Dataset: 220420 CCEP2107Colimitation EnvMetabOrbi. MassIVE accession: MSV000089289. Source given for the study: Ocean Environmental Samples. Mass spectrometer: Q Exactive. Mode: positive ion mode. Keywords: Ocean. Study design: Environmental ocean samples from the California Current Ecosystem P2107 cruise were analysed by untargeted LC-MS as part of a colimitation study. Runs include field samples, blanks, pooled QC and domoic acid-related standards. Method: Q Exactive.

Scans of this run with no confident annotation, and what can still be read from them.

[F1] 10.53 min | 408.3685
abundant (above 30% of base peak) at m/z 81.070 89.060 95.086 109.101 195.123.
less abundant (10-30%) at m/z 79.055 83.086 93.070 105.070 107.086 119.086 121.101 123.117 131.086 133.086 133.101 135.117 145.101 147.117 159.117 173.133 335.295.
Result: Tentatively 2-[2-[2-(2-tetradecoxyethoxy)ethoxy]ethoxy]ethanol, CCCCCCCCCCCCCCOCCOCCOCCOCCO or a related isomer (C22H46O5, [M+NH4]+). A better scan would help confirm this.
Chance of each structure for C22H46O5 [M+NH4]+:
  2-[2-[2-(2-tetradecoxyethoxy)ethoxy]ethoxy]ethanol, CCCCCCCCCCCCCCOCCOCCOCCOCCO 0.59
  not listed 0.41

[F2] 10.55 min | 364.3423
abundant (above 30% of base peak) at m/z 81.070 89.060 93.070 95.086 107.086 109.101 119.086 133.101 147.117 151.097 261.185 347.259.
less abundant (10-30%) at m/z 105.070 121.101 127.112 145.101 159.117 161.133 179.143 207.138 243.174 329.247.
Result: Tentative composition C20H46NO4+. A better scan would help confirm this.
Chance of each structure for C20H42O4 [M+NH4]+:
  2-[2-(2-tetradecoxyethoxy)ethoxy]ethanol, CCCCCCCCCCCCCCOCCOCCOCCO 0.32
  not listed 0.68

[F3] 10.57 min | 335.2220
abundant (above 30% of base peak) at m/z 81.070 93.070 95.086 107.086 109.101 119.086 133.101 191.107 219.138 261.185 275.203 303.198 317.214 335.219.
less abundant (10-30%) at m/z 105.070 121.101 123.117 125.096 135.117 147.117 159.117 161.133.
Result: Fragment formulas: 219.138 C14H19O2+, 191.107 C12H15O2+, 109.101 C8H13+, 107.086 C8H11+, 95.086 C7H11+, 81.070 C6H9+. C20H31O4+; most likely C20H30O4 as [M+H]+. No structure assigned.
Chance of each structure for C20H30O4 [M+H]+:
  CC1(C(=O)O)CCCC2(C)C3=CCC4CC3(CCC12)CC4(O)CO 0.07
  CC1(C(=O)O)CCCC2(C)C3CCC4CC3(CCC12)CC4C(=O)O 0.07
  14-deoxyandrographolide, C=C1CCC2C(C)(CO)C(O)CCC2(C)C1CCC1=CCOC1=O 0.04
  Agathic acid, C=C1CCC2C(C)(C(=O)O)CCCC2(C)C1CCC(C)=CC(=O)O 0.03
  not listed 0.79
